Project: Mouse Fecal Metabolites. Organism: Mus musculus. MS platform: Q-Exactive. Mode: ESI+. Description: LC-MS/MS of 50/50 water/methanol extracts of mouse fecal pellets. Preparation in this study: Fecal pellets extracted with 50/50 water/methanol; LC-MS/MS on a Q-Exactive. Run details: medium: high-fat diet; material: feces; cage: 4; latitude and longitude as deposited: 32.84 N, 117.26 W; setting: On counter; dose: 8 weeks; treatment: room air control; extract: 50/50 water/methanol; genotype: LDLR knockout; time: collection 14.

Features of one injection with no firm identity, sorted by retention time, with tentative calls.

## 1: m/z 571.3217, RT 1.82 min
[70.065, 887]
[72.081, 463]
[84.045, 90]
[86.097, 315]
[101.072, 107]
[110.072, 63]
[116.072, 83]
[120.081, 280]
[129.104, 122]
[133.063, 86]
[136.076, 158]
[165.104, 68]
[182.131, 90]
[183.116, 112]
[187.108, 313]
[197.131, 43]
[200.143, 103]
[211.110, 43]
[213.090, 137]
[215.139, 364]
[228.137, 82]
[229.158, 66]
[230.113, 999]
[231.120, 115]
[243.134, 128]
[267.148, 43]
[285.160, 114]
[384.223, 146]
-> Small ions: 120.081 C8H10N+, 86.097 C5H12N+, 84.045 C4H6NO+, 72.081 C4H10N+, 70.065 C4H8N+. No confident formula. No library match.

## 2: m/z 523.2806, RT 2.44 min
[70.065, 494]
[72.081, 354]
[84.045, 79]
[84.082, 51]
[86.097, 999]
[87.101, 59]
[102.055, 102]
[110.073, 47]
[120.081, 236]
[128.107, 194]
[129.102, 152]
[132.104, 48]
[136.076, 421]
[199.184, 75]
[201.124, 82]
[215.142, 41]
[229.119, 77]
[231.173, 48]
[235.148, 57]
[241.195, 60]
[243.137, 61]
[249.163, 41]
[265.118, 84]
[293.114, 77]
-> Small ions: 136.076 C8H10NO+, 129.102 C6H13N2O+, 128.107 C7H14NO+, 120.081 C8H10N+, 102.055 C4H8NO2+, 86.097 C5H12N+, 84.082 C5H10N+, 84.045 C4H6NO+, 72.081 C4H10N+, 70.065 C4H8N+. Ranked ion formulas (unconfirmed): C30H39N2O6+ 0.15. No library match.

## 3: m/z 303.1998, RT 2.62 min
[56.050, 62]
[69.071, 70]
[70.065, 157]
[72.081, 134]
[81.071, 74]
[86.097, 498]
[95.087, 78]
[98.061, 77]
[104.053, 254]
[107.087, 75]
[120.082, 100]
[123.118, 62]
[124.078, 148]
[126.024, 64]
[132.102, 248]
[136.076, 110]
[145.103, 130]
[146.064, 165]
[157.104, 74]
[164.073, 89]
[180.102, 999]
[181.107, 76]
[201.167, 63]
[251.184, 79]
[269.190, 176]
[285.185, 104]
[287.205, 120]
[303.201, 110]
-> Small ions: 132.102 C6H14NO2+, 86.097 C5H12N+, 81.071 C6H9+, 72.081 C4H10N+, 70.065 C4H8N+. No confident formula. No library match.

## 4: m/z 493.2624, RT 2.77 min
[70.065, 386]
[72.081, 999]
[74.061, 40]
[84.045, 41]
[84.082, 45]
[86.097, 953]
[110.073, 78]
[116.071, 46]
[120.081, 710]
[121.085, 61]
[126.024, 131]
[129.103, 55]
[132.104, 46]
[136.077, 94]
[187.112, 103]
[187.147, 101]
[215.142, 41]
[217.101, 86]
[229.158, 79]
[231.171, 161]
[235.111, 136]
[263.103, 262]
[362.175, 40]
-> Small ions: 129.103 C6H13N2O+, 120.081 C8H10N+, 86.097 C5H12N+, 72.081 C4H10N+, 70.065 C4H8N+. No confident formula. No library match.

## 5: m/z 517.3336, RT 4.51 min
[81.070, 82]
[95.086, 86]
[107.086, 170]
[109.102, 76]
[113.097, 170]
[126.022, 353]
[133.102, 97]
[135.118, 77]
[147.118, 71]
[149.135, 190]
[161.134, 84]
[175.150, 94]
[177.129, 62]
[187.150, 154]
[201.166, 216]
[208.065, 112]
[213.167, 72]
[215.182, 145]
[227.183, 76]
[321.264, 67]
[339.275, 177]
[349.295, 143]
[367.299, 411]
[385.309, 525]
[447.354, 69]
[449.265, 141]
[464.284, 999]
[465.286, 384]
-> [M+NH4]+ of C26H45NO6S; a weak lead is Taurodeoxycholic acid, CC(CCC(=O)NCCS(=O)(=O)O)C1CCC2C3CCC4CC(O)CCC4(C)C3CC(O)C12C or something close to it.
Candidates for C26H45NO6S [M+NH4]+, with the chance of each: Taurochenodeoxycholic acid, CC(CCC(=O)NCCS(=O)(=O)O)C1CCC2C3C(O)CC4CC(O)CCC4(C)C3CCC12C: 11%; Taurodeoxycholic acid, CC(CCC(=O)NCCS(=O)(=O)O)C1CCC2C3CCC4CC(O)CCC4(C)C3CC(O)C12C: 6%; none of these: 83%
Peak assignments: 81.070: C6H9+; 95.086: C7H11+; 107.086: C8H11+; 109.102: C8H13+; 113.097: C7H13O+; 126.022: C2H8NO3S+; 133.102: C10H13+; 201.166: C12H25S+; 208.065: C10H12N2OS+•; 213.167: C13H25S+; 215.182: C13H27S+; 227.183: C14H27S+; 321.264: C17H37O5+; 464.284: C26H42NO4S+

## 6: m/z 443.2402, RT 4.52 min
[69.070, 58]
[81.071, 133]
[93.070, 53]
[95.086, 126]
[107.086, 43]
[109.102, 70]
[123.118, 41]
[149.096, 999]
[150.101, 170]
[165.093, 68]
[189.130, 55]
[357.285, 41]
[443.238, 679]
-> Tentative composition C24H36NaO6+.
Peak assignments: 69.070: C5H9+; 81.071: C6H9+; 93.070: C7H9+; 95.086: C7H11+; 107.086: C8H11+; 109.102: C8H13+; 149.096: C10H13O+; 443.238: C24H36NaO6+ (precursor)

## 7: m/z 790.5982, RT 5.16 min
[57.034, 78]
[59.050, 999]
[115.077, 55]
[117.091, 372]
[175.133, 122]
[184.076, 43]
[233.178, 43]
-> Small ions: 59.050 C3H7O+, 57.034 C3H5O+. No confident formula. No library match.

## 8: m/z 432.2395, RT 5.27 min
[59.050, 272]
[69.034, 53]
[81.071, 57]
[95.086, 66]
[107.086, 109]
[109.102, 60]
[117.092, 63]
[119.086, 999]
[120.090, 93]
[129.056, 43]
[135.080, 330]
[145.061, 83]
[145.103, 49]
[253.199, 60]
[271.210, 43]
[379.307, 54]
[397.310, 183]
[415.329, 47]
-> Tentative composition C24H34NO6+. A better scan would help confirm this.
Peak assignments: 59.050: C3H7O+; 69.034: C4H5O+; 81.071: C6H9+; 95.086: C7H11+; 107.086: C8H11+; 119.086: C9H11+; 135.080: C9H11O+

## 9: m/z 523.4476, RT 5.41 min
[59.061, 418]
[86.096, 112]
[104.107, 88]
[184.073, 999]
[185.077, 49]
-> Small ions: 104.107 C5H14NO+, 86.096 C5H12N+, 59.061 C2H7N2+. No confident formula. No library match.

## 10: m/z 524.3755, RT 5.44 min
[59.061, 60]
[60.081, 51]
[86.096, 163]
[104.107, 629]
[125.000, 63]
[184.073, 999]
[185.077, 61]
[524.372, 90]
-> Small ions: 104.107 C5H14NO+, 86.096 C5H12N+, 60.081 C3H10N+, 59.061 C2H7N2+. No confident formula. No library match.
